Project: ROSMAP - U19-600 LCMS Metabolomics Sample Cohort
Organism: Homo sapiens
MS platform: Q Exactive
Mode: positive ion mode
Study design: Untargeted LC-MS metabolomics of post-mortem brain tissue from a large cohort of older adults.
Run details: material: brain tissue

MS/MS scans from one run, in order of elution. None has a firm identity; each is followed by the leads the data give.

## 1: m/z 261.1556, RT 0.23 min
70.0658/173 C4H8N+;80.9484/566;82.9454/135;84.0813/602 C5H10N+;90.0554/117 C3H8NO2+;124.9228/406;129.1023/242 C6H13N2O+;132.0768/1000 C4H10N3O2+;135.9771/162;144.1019/93 C7H14NO2+;175.1189/90 C6H15N4O2+;178.0586/232;205.0681/85;215.9644/136
What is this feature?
Ion formula probably C10H21N4O4+. (p = 0.53).
Candidates for C10H20N4O4 [M+H]+, with the chance of each: glycylglycyllysine, NCCCCC(NC(=O)CNC(=O)CN)C(=O)O: 0.08 | Asparaginyl-Lysine, NCCCCC(NC(=O)C(N)CC(N)=O)C(=O)O: 0.04 | other: 0.88

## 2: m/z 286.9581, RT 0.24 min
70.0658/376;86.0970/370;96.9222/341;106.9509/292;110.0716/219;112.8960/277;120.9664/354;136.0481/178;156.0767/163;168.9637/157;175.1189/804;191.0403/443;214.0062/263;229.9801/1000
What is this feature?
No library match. Formula: undetermined. Low-mass fragments fit 86.0970 C5H12N+.

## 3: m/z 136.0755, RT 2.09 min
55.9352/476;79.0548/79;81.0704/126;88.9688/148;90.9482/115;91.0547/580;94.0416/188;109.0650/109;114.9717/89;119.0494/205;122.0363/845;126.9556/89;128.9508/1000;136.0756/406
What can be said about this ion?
Ion formula probably C8H10NO+. Much of the strong signal is not assigned to this ion.

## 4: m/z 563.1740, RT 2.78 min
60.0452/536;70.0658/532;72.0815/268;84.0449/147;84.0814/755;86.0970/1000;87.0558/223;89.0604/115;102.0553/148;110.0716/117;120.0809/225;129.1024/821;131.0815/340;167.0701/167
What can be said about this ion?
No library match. Formula: undetermined. Low-mass fragments fit 131.0815 C5H11N2O2+, 129.1024 C6H13N2O+, 120.0809 C8H10N+, 110.0716 C5H8N3+, 102.0553 C4H8NO2+, 87.0558 C3H7N2O+, 86.0970 C5H12N+, 84.0814 C5H10N+, 84.0449 C4H6NO+.

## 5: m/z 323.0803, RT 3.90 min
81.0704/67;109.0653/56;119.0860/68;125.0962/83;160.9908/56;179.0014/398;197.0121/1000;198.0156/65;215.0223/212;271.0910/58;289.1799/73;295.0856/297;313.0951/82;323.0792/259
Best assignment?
Reads as metal adduct ion. (p = 0.71)

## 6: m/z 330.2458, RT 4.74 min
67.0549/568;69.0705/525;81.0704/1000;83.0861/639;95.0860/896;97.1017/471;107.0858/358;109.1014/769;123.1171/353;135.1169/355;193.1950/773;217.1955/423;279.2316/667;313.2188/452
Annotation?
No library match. Ranked ion formulas (unconfirmed): C18H36NO2S+ (80% of fragment height). The first would be C18H35NO2S as [M+H]+. Under C18H36NO2S+: peaks explained: 279.2316 C18H31O2+, 217.1955 C16H25+, 193.1950 C14H25+, 135.1169 C10H15+, 123.1171 C9H15+, 109.1014 C8H13+, 107.0858 C8H11+, 97.1017 C7H13+, 95.0860 C7H11+, 83.0861 C6H11+, 81.0704 C6H9+, 69.0705 C5H9+, 67.0549 C5H7+.
